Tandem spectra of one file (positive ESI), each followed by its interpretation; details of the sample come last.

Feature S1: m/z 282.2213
282.222 : 100.0 = C20H28N+ (precursor) | 237.241 : 10.7 | 228.175 : 7.2 = C16H22N+ loss of C4H6 | 162.128 : 5.9 = C11H16N+ | 95.086 : 3.1 = C7H11+
147.116 : 3.1 = C11H15+ | 131.085 : 2.7 = C10H11+ | 69.070 : 2.6 = C5H9+ | 183.117 : 2.6 = C14H15+ loss of C6H13N | 70.065 : 2.4 = C4H8N+
93.070 : 2.3 = C7H9+ | 145.101 : 2.3 = C11H13+ | 148.112 : 2.3 = C10H14N+ | 81.070 : 2.2 = C6H9+ | 160.112 : 2.2 = C11H14N+
253.195 : 2.0 = C19H25+ loss of CH3N | 159.117 : 2.0 = C12H15+ | 169.101 : 2.0 = C13H13+
Identity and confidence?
Tentative composition C20H28N+. (p = 0.55). Retention time: 6.0 min.

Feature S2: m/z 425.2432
425.243 : 100.0 = C25H33N2O4+ (precursor) | 283.144 : 93.8 = C17H19N2O2+ | 341.186 : 29.7 = C20H25N2O3+ loss of C5H8O | 95.086 : 13.9 = C7H11+ | 69.070 : 13.3 = C5H9+
203.081 : 13.2 = C11H11N2O2+ | 109.101 : 12.5 = C8H13+ | 72.081 : 12.1 = C4H10N+ | 191.081 : 11.3 = C10H11N2O2+ | 81.070 : 11.1 = C6H9+
121.101 : 10.8 | 311.175 : 7.7 = C19H23N2O2+ | 107.086 : 6.7 = C8H11+ | 93.070 : 6.1 = C7H9+ | 175.148 : 5.7 = C13H19+
173.133 : 4.9 = C13H17+ | 147.117 : 4.6 = C11H15+ | 119.085 : 4.5 = C9H11+
Annotation?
Tentative composition C25H33N2O4+. (p = 0.80). Retention time: 6.0 min.

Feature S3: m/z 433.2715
183.042 : 100.0 = C5H12O5P+ | 155.010 : 75.9 = C3H8O5P+ | 98.984 : 31.7 = H4O4P+ | 169.026 : 28.4 = C4H10O5P+ | 113.000 : 13.3 = CH6O4P+
95.085 : 4.6 = C7H11+ | 69.070 : 4.6 = C5H9+
Identity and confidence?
Tentative composition C22H42O6P+. (p = 0.55). Retention time: 6.1 min.
Chance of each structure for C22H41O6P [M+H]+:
  5% CCCCCCC1CC1CCCCCCCCCC(=O)OCC1COP(=O)(O)O1
  95% none of these

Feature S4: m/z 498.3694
191.179 : 100.0 = C14H23+ | 142.939 : 85.1 | 153.055 : 73.3 = C8H9O3+ | 192.183 : 27.0 | 95.085 : 22.2 = C7H11+
121.101 : 15.3 | 109.101 : 15.3 = C8H13+ | 215.180 : 14.4 = C16H23+ | 119.085 : 14.1 = C9H11+ | 135.117 : 13.1
184.073 : 13.1 | 498.365 : 13.0 = C30H48N3O3+ (precursor) | 163.148 : 12.9 = C12H19+ | 191.070 : 12.7 = C11H11O3+ | 149.132 : 12.4
154.063 : 11.9 = C8H10O3+• | 190.172 : 11.8 = C14H22+• | 107.086 : 9.3 = C8H11+
Annotation?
Tentative composition C30H48N3O3+. This ion alone may not settle the call. (p = 0.61). Retention time: 6.1 min.

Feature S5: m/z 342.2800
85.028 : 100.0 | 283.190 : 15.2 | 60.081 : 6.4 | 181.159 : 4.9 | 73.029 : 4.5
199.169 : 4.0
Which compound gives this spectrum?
By mass alone: 85.028 C4H5O2+, 60.081 C3H10N+. Commonly read as 85.028 (the acylcarnitine marker), though other structures fit. Retention time: 6.1 min.

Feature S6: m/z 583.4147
255.101 : 100.0 = C16H15O3+ | 583.414 : 35.2 = C40H55O3+ (precursor) | 163.148 : 23.0 = C12H19+ | 133.065 : 19.1 = C9H9O+ | 191.179 : 15.9 = C14H23+
257.118 : 15.7 = C16H17O3+ | 95.085 : 15.0 = C7H11+ | 81.070 : 14.8 = C6H9+ | 109.101 : 14.2 = C8H13+ | 149.133 : 12.6
107.086 : 11.8 = C8H11+ | 123.117 : 10.9 | 135.080 : 10.1 = C9H11O+ | 135.117 : 9.9 | 105.070 : 9.4 = C8H9+
121.101 : 8.6 | 175.076 : 8.2 = C11H11O2+ | 123.044 : 8.1 = C7H7O2+
What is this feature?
Tentative composition C40H55O3+. (p = 0.70). Retention time: 6.2 min.

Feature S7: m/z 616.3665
191.179 : 100.0 = C14H23+ | 70.065 : 96.5 = C4H8N+ | 163.148 : 51.0 = C12H19+ | 449.341 : 24.7 = C31H45O2+ | 123.044 : 23.8 = C7H7O2+
109.101 : 23.4 = C8H13+ | 149.132 : 21.3 | 95.085 : 19.3 = C7H11+ | 189.091 : 16.9 = C12H13O2+ | 163.075 : 16.2 = C10H11O2+
135.117 : 11.7 | 123.117 : 11.5 | 121.101 : 11.2 | 107.085 : 10.0 = C8H11+ | 467.350 : 9.1 = C31H47O3+
81.070 : 9.0 = C6H9+ | 161.060 : 8.9 = C10H9O2+ | 205.195 : 7.1 = C15H25+
What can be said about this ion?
Tentative composition C35H54NO6S+. (p = 0.89). Retention time: 6.2 min.

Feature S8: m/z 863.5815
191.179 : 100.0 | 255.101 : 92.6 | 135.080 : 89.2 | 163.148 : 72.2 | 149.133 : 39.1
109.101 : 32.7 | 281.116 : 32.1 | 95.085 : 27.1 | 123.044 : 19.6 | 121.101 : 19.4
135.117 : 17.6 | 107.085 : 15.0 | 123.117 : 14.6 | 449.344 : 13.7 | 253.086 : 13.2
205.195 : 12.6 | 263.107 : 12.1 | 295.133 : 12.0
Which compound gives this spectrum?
By mass alone: 163.148 C12H19+, 135.080 C9H11O+, 123.044 C7H7O2+, 109.101 C8H13+, 107.085 C8H11+, 95.085 C7H11+. Retention time: 6.3 min.

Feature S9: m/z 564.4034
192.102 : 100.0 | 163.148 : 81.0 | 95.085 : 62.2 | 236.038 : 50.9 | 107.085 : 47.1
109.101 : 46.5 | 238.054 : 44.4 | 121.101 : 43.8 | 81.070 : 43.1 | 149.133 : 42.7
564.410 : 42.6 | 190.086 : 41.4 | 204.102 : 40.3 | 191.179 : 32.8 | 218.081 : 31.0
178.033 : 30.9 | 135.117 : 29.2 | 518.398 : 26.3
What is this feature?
Candidate ion formulas, none certain: C29H59NO7P+, score 0.76. Top candidate: [M+H]+ of C29H58NO7P. Under C29H59NO7P+: assigned ions: 518.398 C28H57NO5P+, 218.081 C12H12NO3+, 204.102 C12H14NO2+, 192.102 C11H14NO2+, 191.179 C14H23+, 190.086 C11H12NO2+, 163.148 C12H19+, 109.101 C8H13+, 107.085 C8H11+, 95.085 C7H11+, 81.070 C6H9+. Neutral losses: CH2O2 to 518.398. Retention time: 6.3 min.

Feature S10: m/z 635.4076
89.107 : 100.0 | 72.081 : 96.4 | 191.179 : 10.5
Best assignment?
By mass alone: 89.107 C4H13N2+, 72.081 C4H10N+. Retention time: 6.5 min.

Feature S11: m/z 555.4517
191.179 : 100.0 = C14H23+ | 89.107 : 95.8 = C4H13N2+ | 72.081 : 89.8 = C4H10N+ | 95.086 : 11.0 = C7H11+ | 163.148 : 8.7 = C12H19+
109.101 : 7.4 = C8H13+ | 149.132 : 7.1 | 135.117 : 6.7 | 163.075 : 6.2 = C10H11O2+ | 467.350 : 6.1 = C31H47O3+ loss of C4H12N2
123.044 : 5.6 = C7H7O2+ | 168.079 : 5.3 | 189.091 : 5.2 = C12H13O2+ | 89.042 : 5.2 | 121.101 : 5.0
86.096 : 4.4 = C5H12N+ | 81.070 : 4.1 = C6H9+
Best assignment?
Tentative composition C35H59N2O3+. (p = 0.73). Retention time: 6.5 min.

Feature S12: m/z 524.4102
178.086 : 100.0 = C10H12NO2+ | 184.073 : 15.0 | 166.086 : 13.5 = C9H12NO2+ | 524.410 : 12.3 = C34H54NO3+ (precursor) | 191.179 : 11.7 = C14H23+
179.090 : 6.9 | 163.148 : 6.1 = C12H19+ | 149.133 : 5.9 | 104.107 : 5.7 = C5H14NO+ | 95.086 : 4.3 = C7H11+
Which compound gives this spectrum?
Tentative composition C34H54NO3+. (p = 0.88). Retention time: 6.5 min.
Chance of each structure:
  33% COc1cc(C(O)CNCC=C(C)CCC=C(C)CCC=C(C)CCC=C(C)CCC=C(C)C)ccc1O as [M+H]+
  5% CC(C)CCCC(C)C1CCC2C3CC=C4CC(OC(=O)Oc5ccccc5)CCC4(C)C3CCC12C as [M+NH4]+
  62% none of these

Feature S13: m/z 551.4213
70.065 : 100.0 = C4H8N+ | 223.108 : 95.6 = C11H15N2O3+ | 206.081 : 86.0 = C11H12NO3+ | 72.081 : 51.1 = C4H10N+ | 163.148 : 27.7 = C12H19+
154.050 : 22.1 = C7H8NO3+ | 178.086 : 17.8 = C10H12NO2+ | 223.076 : 16.9 = C15H11O2+ | 95.086 : 11.0 = C7H11+ | 149.132 : 10.9
191.179 : 10.3 = C14H23+ | 551.424 : 8.1 = C35H55N2O3+ (precursor) | 109.101 : 8.0 = C8H13+ | 135.116 : 6.1 | 107.086 : 5.6 = C8H11+
121.101 : 5.2 | 81.070 : 4.8 = C6H9+ | 263.107 : 4.5 = C18H15O2+
Which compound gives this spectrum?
Tentative composition C35H55N2O3+. (p = 0.55). Retention time: 6.5 min.

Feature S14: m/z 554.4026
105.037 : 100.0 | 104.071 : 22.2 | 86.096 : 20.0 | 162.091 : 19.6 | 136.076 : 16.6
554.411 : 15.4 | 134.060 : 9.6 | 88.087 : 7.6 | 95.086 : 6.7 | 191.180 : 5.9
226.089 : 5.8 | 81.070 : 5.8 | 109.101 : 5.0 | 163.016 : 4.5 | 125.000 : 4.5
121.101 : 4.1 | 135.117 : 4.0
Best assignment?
Candidate ion formulas, none certain: C35H56NO2S+, score 0.15. By mass alone: 136.076 C8H10NO+, 104.071 C4H10NO2+, 95.086 C7H11+, 88.087 C3H10N3+, 86.096 C5H12N+, 81.070 C6H9+. Commonly read as 136.076 (tyrosine immonium), though other structures fit. Retention time: 6.5 min.

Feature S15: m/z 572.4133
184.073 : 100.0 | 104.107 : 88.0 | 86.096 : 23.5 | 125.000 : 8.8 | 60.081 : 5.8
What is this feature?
Candidate ion formulas, none certain: C29H59NNaO8+, score 0.35. By mass alone: 104.107 C5H14NO+, 86.096 C5H12N+, 60.081 C3H10N+. Commonly read as 104.107 (choline), though other structures fit. Retention time: 6.6 min.

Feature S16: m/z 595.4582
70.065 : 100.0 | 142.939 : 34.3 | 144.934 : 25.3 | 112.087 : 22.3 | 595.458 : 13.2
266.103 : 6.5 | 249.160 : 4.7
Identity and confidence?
By mass alone: 112.087 C5H10N3+, 70.065 C4H8N+. Commonly read as 70.065 (proline immonium), though other structures fit. Retention time: 6.6 min.

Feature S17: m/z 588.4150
215.082 : 100.0 = C12H11N2O2+ | 543.394 : 60.8 = C36H51N2O2+ loss of CH3NO | 202.073 : 50.1 = C11H10N2O2+• | 213.066 : 31.7 = C12H9N2O2+ | 217.097 : 24.9 = C12H13N2O2+
201.066 : 23.5 = C11H9N2O2+ | 588.417 : 22.2 = C37H54N3O3+ (precursor) | 203.081 : 19.0 = C11H11N2O2+ | 229.061 : 11.9 = C12H9N2O3+ | 95.085 : 8.8 = C7H11+
81.070 : 8.1 = C6H9+ | 109.101 : 6.0 = C8H13+ | 188.070 : 5.9 = C11H10NO2+ | 163.148 : 5.4 = C12H19+ | 351.207 : 5.2 = C22H27N2O2+
242.082 : 5.0 = C14H12NO3+ | 135.117 : 5.0 | 121.101 : 5.0
Best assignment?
Tentative composition C37H54N3O3+. This ion alone may not settle the call. (p = 0.77). Retention time: 6.6 min.

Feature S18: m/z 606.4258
215.082 : 100.0 = C12H11N2O2+ | 561.406 : 37.2 = C36H53N2O3+ loss of CH3NO | 202.073 : 28.9 = C11H10N2O2+• | 213.066 : 25.9 = C12H9N2O2+ | 543.393 : 22.9 = C36H51N2O2+ loss of CH5NO2
191.179 : 14.9 = C14H23+ | 606.424 : 14.2 = C37H56N3O4+ (precursor) | 229.062 : 12.5 | 201.065 : 11.1 = C11H9N2O2+ | 203.081 : 9.8 = C11H11N2O2+
95.085 : 9.3 = C7H11+ | 217.097 : 9.3 = C12H13N2O2+ | 109.101 : 7.8 = C8H13+ | 135.117 : 7.8 | 163.148 : 5.2 = C12H19+
149.133 : 5.1 | 107.085 : 4.9 = C8H11+ | 121.101 : 4.8
Annotation?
Tentative composition C37H56N3O4+. (p = 0.80). Retention time: 6.6 min.

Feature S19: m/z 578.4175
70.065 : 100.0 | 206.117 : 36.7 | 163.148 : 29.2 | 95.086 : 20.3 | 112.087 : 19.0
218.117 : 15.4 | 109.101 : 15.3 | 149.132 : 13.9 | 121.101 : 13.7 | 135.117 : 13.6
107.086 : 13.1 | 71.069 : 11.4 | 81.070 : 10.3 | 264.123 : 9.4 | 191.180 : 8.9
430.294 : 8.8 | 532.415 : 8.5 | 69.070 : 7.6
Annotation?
Candidate ion formulas, none certain: C30H61NO7P+, score 0.57; C32H56N3O6+, score 0.32. Top candidate: [M+H]+ of C30H60NO7P. Under C30H61NO7P+: assigned ions: 430.294 C19H45NO7P+, 264.123 C14H18NO4+, 218.117 C13H16NO2+, 206.117 C12H16NO2+, 191.180 C14H23+, 163.148 C12H19+, 109.101 C8H13+, 107.086 C8H11+, 95.086 C7H11+, 81.070 C6H9+, 70.065 C4H8N+, 69.070 C5H9+. Retention time: 6.7 min.

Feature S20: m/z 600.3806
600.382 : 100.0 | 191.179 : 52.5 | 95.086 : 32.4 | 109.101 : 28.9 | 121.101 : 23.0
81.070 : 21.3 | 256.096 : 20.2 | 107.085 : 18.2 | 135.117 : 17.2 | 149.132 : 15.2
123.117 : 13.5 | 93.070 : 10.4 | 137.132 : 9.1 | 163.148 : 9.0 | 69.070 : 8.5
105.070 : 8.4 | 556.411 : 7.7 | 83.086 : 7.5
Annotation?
By mass alone: 163.148 C12H19+, 137.132 C10H17+, 109.101 C8H13+, 107.085 C8H11+, 105.070 C8H9+, 95.086 C7H11+, 93.070 C7H9+, 83.086 C6H11+, 81.070 C6H9+, 69.070 C5H9+. Retention time: 6.7 min.

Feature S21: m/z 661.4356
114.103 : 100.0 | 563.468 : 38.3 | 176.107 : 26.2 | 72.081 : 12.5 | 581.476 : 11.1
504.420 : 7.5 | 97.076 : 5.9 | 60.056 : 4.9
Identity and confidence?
By mass alone: 114.103 C5H12N3+, 97.076 C5H9N2+, 72.081 C4H10N+. Retention time: 6.7 min.

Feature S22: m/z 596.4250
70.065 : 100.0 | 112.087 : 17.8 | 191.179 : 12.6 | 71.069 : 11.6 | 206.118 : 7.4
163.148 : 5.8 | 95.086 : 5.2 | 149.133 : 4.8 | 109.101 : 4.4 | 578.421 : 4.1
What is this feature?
Candidate ion formulas, none certain: C32H58N3O7+, score 0.12. By mass alone: 163.148 C12H19+, 112.087 C5H10N3+, 95.086 C7H11+, 70.065 C4H8N+. Commonly read as 70.065 (proline immonium), though other structures fit. Retention time: 6.7 min.

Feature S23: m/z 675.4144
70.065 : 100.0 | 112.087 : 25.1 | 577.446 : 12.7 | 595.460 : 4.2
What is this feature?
By mass alone: 112.087 C5H10N3+, 70.065 C4H8N+. Commonly read as 70.065 (proline immonium), though other structures fit. Retention time: 6.7 min.

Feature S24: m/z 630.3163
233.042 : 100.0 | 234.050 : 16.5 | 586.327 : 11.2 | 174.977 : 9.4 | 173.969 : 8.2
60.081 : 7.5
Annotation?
Candidate ion formulas, none certain: C32H50NNaO8P+, score 0.23. Neutral losses: CO2 to 586.327. By mass alone: 60.081 C3H10N+. Retention time: 6.8 min.

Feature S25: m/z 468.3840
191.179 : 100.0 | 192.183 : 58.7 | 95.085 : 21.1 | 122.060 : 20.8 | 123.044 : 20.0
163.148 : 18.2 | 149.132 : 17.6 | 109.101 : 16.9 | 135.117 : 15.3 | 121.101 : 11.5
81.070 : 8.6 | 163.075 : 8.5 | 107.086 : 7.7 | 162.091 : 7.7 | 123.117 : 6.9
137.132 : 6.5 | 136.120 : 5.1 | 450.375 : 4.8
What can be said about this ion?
By mass alone: 163.148 C12H19+, 137.132 C10H17+, 123.044 C7H7O2+, 122.060 C7H8NO+, 109.101 C8H13+, 107.086 C8H11+, 95.085 C7H11+, 81.070 C6H9+. Retention time: 6.8 min.

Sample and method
Source given for the study: environmental samples
Acquired on: Q Exactive
Method: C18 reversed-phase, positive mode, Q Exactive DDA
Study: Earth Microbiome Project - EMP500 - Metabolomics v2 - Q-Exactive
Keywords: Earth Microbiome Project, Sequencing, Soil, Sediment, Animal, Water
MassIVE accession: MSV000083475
